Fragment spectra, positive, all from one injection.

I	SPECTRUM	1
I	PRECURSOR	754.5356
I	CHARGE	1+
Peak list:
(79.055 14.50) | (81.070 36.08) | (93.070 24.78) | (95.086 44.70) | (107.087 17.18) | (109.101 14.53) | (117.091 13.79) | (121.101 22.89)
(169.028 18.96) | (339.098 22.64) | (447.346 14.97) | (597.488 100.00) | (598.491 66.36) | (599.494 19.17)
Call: Tentative composition C42H77NO8P+. Estimated probability 0.83. Elutes at 6.3 min.
Fragment ions: 79.055 C6H7+; 81.070 C6H9+; 93.070 C7H9+; 95.086 C7H11+; 109.101 C8H13+; 117.091 C6H13O2+; 121.101 C9H13+; 339.098 C16H20O6P+; 447.346 C28H47O4+

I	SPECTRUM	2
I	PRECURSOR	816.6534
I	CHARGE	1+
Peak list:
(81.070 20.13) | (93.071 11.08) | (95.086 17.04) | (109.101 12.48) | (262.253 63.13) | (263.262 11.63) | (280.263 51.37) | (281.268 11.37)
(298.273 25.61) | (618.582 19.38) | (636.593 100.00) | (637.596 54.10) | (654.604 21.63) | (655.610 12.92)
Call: A weak lead: HexCer 40:1;O4, C46H89NO10, [M+H]+. This scan alone may not settle the call. Estimated probability 0.65. Elutes at 6.3 min.
Fragment ions: 81.070 C6H9+; 93.071 C7H9+; 95.086 C7H11+; 109.101 C8H13+; 262.253 C18H32N+; 280.263 C18H34NO+; 298.273 C18H36NO2+; 618.582 C40H76NO3+; 636.593 C40H78NO4+; 654.604 C40H80NO5+

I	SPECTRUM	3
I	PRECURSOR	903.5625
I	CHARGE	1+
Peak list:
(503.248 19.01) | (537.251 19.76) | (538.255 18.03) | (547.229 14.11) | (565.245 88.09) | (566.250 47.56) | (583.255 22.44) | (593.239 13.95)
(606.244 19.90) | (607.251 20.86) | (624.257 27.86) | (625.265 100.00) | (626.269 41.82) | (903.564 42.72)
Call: Tentative composition C55H75N4O7+. Class: Tetrapyrroles and derivatives. Estimated probability 0.58. Elutes at 6.4 min.
Chance of each structure for C55H74N4O7 [M+H]+: C=Cc1c(C)c2cc3nc(c4c5nc(cc6[nH]c(cc1[nH]2)c(C)c6CC)C(C)=C5C(=O)OC4(O)C(=O)OC)C(CCC(=O)OCC=C(C)CCCC(C)CCCC(C)CCCC(C)C)C3C, p=8%; CCC1=C(CO)c2cc3[nH]c(cc4nc(c5c6[nH]c(cc1n2)c(C)c6C(=O)C5C(=O)OC)C(CCC(=O)OCC=C(C)CCCC(C)CCCC(C)CCCC(C)C)C4C)c(C)c3C1CO1 (in silico), p=3%; none of these, p=89%
Fragment ions: 503.248 C25H35N4O7+; 537.251 C32H33N4O4+; 538.255 C29H36N3O7+; 547.229 C30H33N3O7+•; 565.245 C33H33N4O5+; 566.250 C33H34N4O5+•; 583.255 C33H35N4O6+; 593.239 C34H33N4O6+; 624.257 C35H36N4O7+•; 625.265 C35H37N4O7+; 903.564 precursor

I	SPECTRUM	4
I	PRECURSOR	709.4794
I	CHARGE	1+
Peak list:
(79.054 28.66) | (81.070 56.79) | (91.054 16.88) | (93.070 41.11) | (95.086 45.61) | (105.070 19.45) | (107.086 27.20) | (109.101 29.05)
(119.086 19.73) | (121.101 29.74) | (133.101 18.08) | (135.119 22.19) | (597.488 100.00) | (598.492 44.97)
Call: Ion C40H70O8P+, likely [M+H]+ of C40H69O8P; structure open. Estimated probability 0.83. Elutes at 6.2 min.
Chance of each structure for C40H69O8P [M+H]+: CCC=CCC=CCC=CCCCCCCCC(=O)OC(COC(=O)CCCCCCCC=CCC=CCCCCC)COP(=O)(O)OC, p=19%; none of these, p=81%
Fragment ions: 79.054 C6H7+; 81.070 C6H9+; 91.054 C7H7+; 93.070 C7H9+; 95.086 C7H11+; 105.070 C8H9+; 107.086 C8H11+; 109.101 C8H13+; 119.086 C9H11+; 121.101 C9H13+; 133.101 C10H13+; 597.488 C39H65O4+

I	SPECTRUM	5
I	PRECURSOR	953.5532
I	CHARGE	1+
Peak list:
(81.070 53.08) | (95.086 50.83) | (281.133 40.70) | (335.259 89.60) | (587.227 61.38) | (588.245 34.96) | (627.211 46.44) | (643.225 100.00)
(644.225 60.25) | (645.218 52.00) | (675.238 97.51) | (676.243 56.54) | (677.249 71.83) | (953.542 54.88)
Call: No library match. No confident formula. Fragments with one fitting formula: 95.086 C7H11+, 81.070 C6H9+. Elutes at 6.4 min.

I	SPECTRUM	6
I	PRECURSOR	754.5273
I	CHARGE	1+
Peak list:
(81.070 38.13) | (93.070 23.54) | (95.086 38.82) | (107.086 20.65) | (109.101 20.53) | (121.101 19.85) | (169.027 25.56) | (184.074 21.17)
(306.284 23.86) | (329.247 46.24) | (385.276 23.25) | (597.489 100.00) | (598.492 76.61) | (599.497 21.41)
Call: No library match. No confident formula. Fragments with one fitting formula: 121.101 C9H13+, 109.101 C8H13+, 107.086 C8H11+, 95.086 C7H11+, 93.070 C7H9+, 81.070 C6H9+. Elutes at 6.2 min.

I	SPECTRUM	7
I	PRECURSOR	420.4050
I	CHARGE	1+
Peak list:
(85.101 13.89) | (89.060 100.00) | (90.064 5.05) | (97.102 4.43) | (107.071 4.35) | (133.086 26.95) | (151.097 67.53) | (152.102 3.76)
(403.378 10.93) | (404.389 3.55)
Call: Tentatively 2-[2-(2-octadecoxyethoxy)ethoxy]ethanol, CCCCCCCCCCCCCCCCCCOCCOCCOCCO or a related isomer (C24H50O4, [M+NH4]+). Estimated probability 0.66. Elutes at 6.3 min.
Chance of each structure for C24H50O4 [M+NH4]+: 2-[2-(2-octadecoxyethoxy)ethoxy]ethanol, CCCCCCCCCCCCCCCCCCOCCOCCOCCO, p=66%; CC(C)CCCCCCCCCCCCCCCOCCOCCOCCO (in silico), p=3%; none of these, p=31%
Fragment ions: 85.101 C6H13+; 97.102 C7H13+; 107.071 C4H11O3+; 151.097 C6H15O4+; 403.378 C24H51O4+ (NH3 lost)

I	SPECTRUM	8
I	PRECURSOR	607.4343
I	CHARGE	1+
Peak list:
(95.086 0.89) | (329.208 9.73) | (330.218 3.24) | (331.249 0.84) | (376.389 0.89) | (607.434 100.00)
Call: Tentative composition C37H60NaO5+. Elutes at 6.4 min.
Fragment ions: 95.086 C7H11+; 329.208 C19H30NaO3+; 331.249 C18H35O5+; 607.434 precursor

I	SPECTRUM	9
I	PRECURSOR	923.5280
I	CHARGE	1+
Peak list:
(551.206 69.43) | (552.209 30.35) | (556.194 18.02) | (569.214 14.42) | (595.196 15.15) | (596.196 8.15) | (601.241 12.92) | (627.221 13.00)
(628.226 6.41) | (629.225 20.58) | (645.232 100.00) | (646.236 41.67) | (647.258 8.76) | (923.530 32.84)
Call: Tentative composition C55H72N4NaO7+. This ion alone may not settle the call. Estimated probability 0.73. Elutes at 6.2 min.
Fragment ions: 595.196 C34H28N4NaO5+; 601.241 C34H34N4NaO5+; 627.221 C35H32N4NaO6+; 923.530 precursor

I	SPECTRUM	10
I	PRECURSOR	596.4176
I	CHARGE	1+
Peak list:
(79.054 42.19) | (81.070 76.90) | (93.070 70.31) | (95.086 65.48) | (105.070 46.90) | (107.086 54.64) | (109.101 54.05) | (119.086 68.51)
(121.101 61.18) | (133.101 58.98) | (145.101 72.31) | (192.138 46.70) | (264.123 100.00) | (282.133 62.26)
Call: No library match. Formula candidates: C33H58NO8+ 0.59. Under C33H58NO8+: assigned ions: 282.133 C14H20NO5+, 264.123 C14H18NO4+, 192.138 C12H18NO+, 145.101 C11H13+, 133.101 C10H13+, 121.101 C9H13+, 119.086 C9H11+, 109.101 C8H13+, 107.086 C8H11+, 105.070 C8H9+, 95.086 C7H11+, 93.070 C7H9+, 81.070 C6H9+, 79.054 C6H7+. Elutes at 6.2 min.

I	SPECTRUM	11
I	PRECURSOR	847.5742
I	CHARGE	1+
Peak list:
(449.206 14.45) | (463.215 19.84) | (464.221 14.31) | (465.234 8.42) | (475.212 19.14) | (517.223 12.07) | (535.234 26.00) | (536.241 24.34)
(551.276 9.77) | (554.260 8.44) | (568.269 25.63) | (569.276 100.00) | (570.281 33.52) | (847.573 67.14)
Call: Tentative composition C53H75N4O5+. Estimated probability 0.67. Elutes at 6.4 min.
Fragment ions: 449.206 C26H29N2O5+; 465.234 C34H29N2+; 475.212 C30H27N4O2+; 517.223 C34H31NO4+•; 535.234 C32H31N4O4+; 536.241 C34H34NO5+; 568.269 C33H36N4O5+•; 569.276 C33H37N4O5+; 847.573 precursor

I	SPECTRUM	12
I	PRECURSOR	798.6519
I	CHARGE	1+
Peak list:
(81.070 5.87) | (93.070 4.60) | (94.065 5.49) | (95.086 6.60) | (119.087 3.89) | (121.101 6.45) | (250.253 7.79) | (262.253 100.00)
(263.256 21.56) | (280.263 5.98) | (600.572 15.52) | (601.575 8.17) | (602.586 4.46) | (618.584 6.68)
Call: A weak lead: HexCer 40:2;O3, C46H87NO9, [M+H]+. Estimated probability 0.51. Elutes at 6.5 min.
Fragment ions: 81.070 C6H9+; 93.070 C7H9+; 94.065 C6H8N+; 95.086 C7H11+; 121.101 C9H13+; 250.253 C17H32N+; 262.253 C18H32N+; 280.263 C18H34NO+; 600.572 C40H74NO2+; 601.575 C37H77O5+; 602.586 C40H76NO2+; 618.584 C40H76NO3+

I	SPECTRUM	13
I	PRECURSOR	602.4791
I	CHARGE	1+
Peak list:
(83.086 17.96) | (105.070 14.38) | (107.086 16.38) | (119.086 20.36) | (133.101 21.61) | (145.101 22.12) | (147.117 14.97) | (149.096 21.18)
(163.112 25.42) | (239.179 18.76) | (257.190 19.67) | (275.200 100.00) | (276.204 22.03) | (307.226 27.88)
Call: Tentative composition C37H64NO5+. Estimated probability 0.56. Elutes at 6.4 min.
Fragment ions: 83.086 C6H11+; 105.070 C8H9+; 107.086 C8H11+; 119.086 C9H11+; 133.101 C10H13+; 145.101 C11H13+; 147.117 C11H15+; 149.096 C10H13O+; 163.112 C11H15O+; 239.179 C18H23+; 257.190 C18H25O+; 275.200 C18H27O2+; 307.226 C19H31O3+

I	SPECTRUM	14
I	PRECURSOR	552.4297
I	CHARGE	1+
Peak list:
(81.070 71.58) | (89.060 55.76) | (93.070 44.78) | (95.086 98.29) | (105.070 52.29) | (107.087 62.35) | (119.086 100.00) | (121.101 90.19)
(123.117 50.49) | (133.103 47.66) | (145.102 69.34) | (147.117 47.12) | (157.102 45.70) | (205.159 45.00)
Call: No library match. No confident formula. Fragments with one fitting formula: 157.102 C12H13+, 147.117 C11H15+, 145.102 C11H13+, 123.117 C9H15+, 121.101 C9H13+, 119.086 C9H11+, 105.070 C8H9+, 95.086 C7H11+, 93.070 C7H9+, 89.060 C4H9O2+, 81.070 C6H9+. Possible markers: 89.060 (polyethylene glycol unit). Elutes at 6.2 min.

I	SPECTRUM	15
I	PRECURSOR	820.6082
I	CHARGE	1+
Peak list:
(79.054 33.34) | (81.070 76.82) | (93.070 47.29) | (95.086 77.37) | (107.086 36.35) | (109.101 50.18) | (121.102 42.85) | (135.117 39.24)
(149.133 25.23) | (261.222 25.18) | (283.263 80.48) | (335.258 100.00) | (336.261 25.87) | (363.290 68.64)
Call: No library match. No confident formula. Fragments with one fitting formula: 149.133 C11H17+, 135.117 C10H15+, 121.102 C9H13+, 109.101 C8H13+, 107.086 C8H11+, 95.086 C7H11+, 93.070 C7H9+, 81.070 C6H9+, 79.054 C6H7+. Elutes at 6.5 min.

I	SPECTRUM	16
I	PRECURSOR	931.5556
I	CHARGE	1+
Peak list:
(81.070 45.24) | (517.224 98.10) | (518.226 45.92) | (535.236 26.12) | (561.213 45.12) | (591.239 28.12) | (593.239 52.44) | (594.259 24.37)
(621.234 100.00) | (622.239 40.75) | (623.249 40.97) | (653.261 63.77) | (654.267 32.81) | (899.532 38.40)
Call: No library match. No confident formula. Neutral losses: CH4O to 899.532. Fragments with one fitting formula: 81.070 C6H9+. Elutes at 6.2 min.

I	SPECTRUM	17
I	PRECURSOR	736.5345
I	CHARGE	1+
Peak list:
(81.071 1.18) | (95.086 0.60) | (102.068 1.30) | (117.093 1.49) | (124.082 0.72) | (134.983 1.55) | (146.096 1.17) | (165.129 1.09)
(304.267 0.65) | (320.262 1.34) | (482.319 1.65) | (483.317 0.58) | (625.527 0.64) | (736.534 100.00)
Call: Tentative composition C40H75NNaO9+. This scan alone may not settle the call. Elutes at 6.3 min.

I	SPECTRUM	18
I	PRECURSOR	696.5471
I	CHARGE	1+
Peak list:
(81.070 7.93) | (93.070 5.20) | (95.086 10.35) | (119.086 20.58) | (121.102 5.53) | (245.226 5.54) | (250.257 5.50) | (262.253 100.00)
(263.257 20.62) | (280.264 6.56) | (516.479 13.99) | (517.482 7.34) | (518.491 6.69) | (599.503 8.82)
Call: A weak lead: HexCer 34:3;O2, C40H73NO8, [M+H]+. Estimated probability 0.54. Elutes at 6.3 min.
Fragment ions: 81.070 C6H9+; 93.070 C7H9+; 95.086 C7H11+; 119.086 C9H11+; 121.102 C9H13+; 245.226 C18H29+; 262.253 C18H32N+; 280.264 C18H34NO+; 516.479 C34H62NO2+; 517.482 C31H65O5+; 518.491 C34H64NO2+; 599.503 C39H67O4+ (CH7NO4 lost)

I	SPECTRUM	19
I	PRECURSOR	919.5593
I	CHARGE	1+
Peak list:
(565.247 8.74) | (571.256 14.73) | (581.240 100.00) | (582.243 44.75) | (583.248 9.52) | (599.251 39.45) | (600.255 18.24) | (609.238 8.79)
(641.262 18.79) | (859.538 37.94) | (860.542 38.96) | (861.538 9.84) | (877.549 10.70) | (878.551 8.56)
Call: Tentative composition C55H75N4O8+. This ion alone may not settle the call. Estimated probability 0.69. Elutes at 6.2 min.
Fragment ions: 565.247 C33H33N4O5+; 571.256 C32H35N4O6+; 581.240 C33H33N4O6+; 599.251 C33H35N4O7+; 609.238 C34H33N4O7+; 641.262 C35H37N4O8+; 859.538 C53H71N4O6+ (C2H4O2 lost); 860.542 C53H72N4O6+•; 861.538 C54H73N2O7+ (CH2N2O lost); 877.549 C53H73N4O7+ (C2H2O lost)

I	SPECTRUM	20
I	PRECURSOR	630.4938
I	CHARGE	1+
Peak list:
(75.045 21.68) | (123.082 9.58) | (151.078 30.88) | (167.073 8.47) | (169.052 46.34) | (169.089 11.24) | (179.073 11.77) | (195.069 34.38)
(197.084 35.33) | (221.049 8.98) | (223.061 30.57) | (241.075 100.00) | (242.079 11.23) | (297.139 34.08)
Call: Tentative composition C35H68NO8+. Elutes at 6.5 min.

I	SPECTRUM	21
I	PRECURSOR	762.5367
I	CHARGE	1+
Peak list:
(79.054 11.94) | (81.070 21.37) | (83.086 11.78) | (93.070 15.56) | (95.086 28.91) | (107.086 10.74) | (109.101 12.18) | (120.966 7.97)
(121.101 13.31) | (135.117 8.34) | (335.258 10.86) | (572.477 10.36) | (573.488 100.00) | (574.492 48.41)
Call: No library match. No confident formula. Fragments with one fitting formula: 135.117 C10H15+, 121.101 C9H13+, 109.101 C8H13+, 107.086 C8H11+, 95.086 C7H11+, 93.070 C7H9+, 83.086 C6H11+, 81.070 C6H9+, 79.054 C6H7+. Elutes at 6.4 min.

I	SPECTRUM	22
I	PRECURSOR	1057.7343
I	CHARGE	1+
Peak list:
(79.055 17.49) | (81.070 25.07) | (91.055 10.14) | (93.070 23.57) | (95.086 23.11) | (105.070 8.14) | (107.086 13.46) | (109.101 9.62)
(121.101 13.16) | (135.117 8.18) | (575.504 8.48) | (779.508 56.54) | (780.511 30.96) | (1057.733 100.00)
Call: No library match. No confident formula. Fragments with one fitting formula: 135.117 C10H15+, 121.101 C9H13+, 109.101 C8H13+, 107.086 C8H11+, 105.070 C8H9+, 95.086 C7H11+, 93.070 C7H9+, 91.055 C7H7+, 81.070 C6H9+, 79.055 C6H7+. Possible markers: 91.055 (benzyl or tropylium). Elutes at 6.5 min.

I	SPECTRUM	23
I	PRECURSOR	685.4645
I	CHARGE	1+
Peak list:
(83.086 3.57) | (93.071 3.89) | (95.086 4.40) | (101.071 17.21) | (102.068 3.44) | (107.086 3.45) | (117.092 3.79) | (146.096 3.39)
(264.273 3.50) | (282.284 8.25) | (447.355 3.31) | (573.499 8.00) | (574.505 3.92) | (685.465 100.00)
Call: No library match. No confident formula. Fragments with one fitting formula: 117.092 C6H13O2+, 107.086 C8H11+, 101.071 C4H9N2O+, 95.086 C7H11+, 93.071 C7H9+, 83.086 C6H11+. Elutes at 6.4 min.

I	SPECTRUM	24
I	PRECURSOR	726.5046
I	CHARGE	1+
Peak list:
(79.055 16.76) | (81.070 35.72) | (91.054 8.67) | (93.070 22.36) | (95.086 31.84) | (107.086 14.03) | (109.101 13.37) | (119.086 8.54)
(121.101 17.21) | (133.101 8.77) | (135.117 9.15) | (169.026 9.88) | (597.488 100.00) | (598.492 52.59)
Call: Tentatively CCC=CCC=CCC=CCCCCCCCC(=O)OC(COC(=O)CCCCCCCC=CCC=CCCCCC)COP(=O)(O)OC or a related isomer (C40H69O8P, [M+NH4]+). Class: Glycerophospholipids. Estimated probability 0.65. Elutes at 6.5 min.
Chance of each structure for C40H69O8P [M+NH4]+: CCC=CCC=CCC=CCCCCCCCC(=O)OC(COC(=O)CCCCCCCC=CCC=CCCCCC)COP(=O)(O)OC, p=65%; CCC=CCC=CCC=CCCCCCCCCCC(=O)OC(COC(=O)CCCCCCCC=CCC=CCCC)COP(=O)(O)OC, p=4%; none of these, p=31%
Fragment ions: 79.055 C6H7+; 81.070 C6H9+; 91.054 C7H7+; 93.070 C7H9+; 95.086 C7H11+; 107.086 C8H11+; 109.101 C8H13+; 119.086 C9H11+; 121.101 C9H13+; 133.101 C10H13+; 135.117 C10H15+; 169.026 C4H10O5P+

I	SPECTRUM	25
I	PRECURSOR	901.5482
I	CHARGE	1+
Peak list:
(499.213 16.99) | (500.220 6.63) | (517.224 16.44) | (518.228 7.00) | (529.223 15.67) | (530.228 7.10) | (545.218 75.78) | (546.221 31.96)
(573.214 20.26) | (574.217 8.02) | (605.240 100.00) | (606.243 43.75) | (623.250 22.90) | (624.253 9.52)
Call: Ion C55H73N4O7+, likely [M+H]+ of C55H72N4O7; structure open. Class: Tetrapyrroles and derivatives. Estimated probability 0.80. Elutes at 6.2 min.
Chance of each structure for C55H72N4O7 [M+H]+: C=Cc1c(C)c2cc3nc(c4c5[nH]c(cc6nc(cc1[nH]2)C(C=O)=C6CC)c(C)c5C(=O)C4(O)C(=O)OC)C(CCC(=O)OCC=C(C)CCCC(C)CCCC(C)CCCC(C)C)C3C, p=30%; none of these, p=70%
Fragment ions: 545.218 C33H29N4O4+; 573.214 C34H29N4O5+; 605.240 C35H33N4O6+; 623.250 C35H35N4O7+

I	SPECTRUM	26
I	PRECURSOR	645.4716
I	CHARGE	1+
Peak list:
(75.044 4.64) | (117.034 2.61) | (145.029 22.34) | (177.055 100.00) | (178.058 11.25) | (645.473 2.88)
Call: Tentative composition C39H65O7+. Estimated probability 0.87. Elutes at 6.3 min.
Fragment ions: 75.044 C3H7O2+; 145.029 C9H5O2+; 177.055 C10H9O3+; 645.473 precursor

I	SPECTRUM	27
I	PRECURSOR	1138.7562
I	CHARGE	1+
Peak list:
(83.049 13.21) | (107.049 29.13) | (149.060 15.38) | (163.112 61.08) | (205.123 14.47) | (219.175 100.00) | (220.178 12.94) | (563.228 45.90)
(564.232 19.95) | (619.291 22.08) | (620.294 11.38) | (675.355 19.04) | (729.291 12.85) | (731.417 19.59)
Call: Tentative composition C69H104NO12+. Estimated probability 0.55. Elutes at 6.3 min.
Chance of each structure for C69H100O12 [M+NH4]+: CC(C)(C)c1cc(CCC(=O)OC(OC(=O)CCc2cc(C(C)(C)C)c(O)c(C(C)(C)C)c2)(OC(=O)CCc2cc(C(C)(C)C)c(O)c(C(C)(C)C)c2)OC(=O)CCc2cc(C(C)(C)C)c(O)c(C(C)(C)C)c2)cc(C(C)(C)C)c1O, p=11%; CC(C)(C)c1cc(CCC(=O)OCC(COC(=O)CCc2cc(C(C)(C)C)c(O)c(C(C)(C)C)c2)(COC(=O)CCc2cc(C(C)(C)C)c(O)c(C(C)(C)C)c2)COC(=O)CCc2cc(C(C)(C)C)c(O)c(C(C)(C)C)c2)ccc1O, p=9%; none of these, p=80%
Fragment ions: 83.049 C5H7O+; 107.049 C7H7O+; 149.060 C9H9O2+; 163.112 C11H15O+; 205.123 C13H17O2+; 219.175 C15H23O+; 675.355 C40H51O9+; 729.291 C41H45O12+; 731.417 C44H59O9+

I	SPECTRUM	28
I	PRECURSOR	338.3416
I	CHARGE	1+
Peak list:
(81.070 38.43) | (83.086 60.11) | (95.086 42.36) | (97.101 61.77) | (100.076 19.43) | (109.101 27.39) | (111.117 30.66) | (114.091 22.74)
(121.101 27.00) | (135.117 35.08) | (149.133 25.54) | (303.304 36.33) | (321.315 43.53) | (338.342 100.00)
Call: Ion C22H44NO+, likely [M+H]+ of C22H43NO; structure open. Class: Fatty Acyls. Estimated probability 0.98. Elutes at 6.2 min.
Fragment ions: 81.070 C6H9+; 83.086 C6H11+; 95.086 C7H11+; 97.101 C7H13+; 100.076 C5H10NO+; 109.101 C8H13+; 111.117 C8H15+; 114.091 C6H12NO+; 121.101 C9H13+; 135.117 C10H15+; 149.133 C11H17+; 303.304 C22H39+ (H2O + NH3 lost); 321.315 C22H41O+ (NH3 lost); 338.342 precursor

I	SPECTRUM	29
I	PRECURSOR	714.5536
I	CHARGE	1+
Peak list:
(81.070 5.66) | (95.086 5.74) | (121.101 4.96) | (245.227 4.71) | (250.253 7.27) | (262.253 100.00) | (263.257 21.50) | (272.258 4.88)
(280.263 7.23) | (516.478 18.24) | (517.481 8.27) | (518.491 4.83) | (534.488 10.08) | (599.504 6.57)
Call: A weak lead: HexCer 34:2;O3, C40H75NO9, [M+H]+. Estimated probability 0.52. Elutes at 6.3 min.
Fragment ions: 81.070 C6H9+; 95.086 C7H11+; 121.101 C9H13+; 245.227 C18H29+; 250.253 C17H32N+; 262.253 C18H32N+; 272.258 C16H34NO2+; 280.263 C18H34NO+; 516.478 C34H62NO2+; 518.491 C34H64NO2+; 534.488 C34H64NO3+; 599.504 C39H67O4+

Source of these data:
Organism or sample type: Zea mays
MS platform: Q-Exactive
Preparation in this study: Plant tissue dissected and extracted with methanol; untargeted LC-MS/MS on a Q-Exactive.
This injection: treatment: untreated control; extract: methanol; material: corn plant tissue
Data set: Corn-Bacillus Interaction V
